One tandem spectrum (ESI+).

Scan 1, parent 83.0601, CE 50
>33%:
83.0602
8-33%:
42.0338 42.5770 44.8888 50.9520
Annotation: The ion is C4H7N2+. tR 18.0 min.

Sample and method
Source: Escherichia coli
Acquired on: Thermo Orbitrap Exploris 240
Time: 4 h
Treatment: untreated growth control
Material: culture supernatant
Strain: clinical isolate
Study: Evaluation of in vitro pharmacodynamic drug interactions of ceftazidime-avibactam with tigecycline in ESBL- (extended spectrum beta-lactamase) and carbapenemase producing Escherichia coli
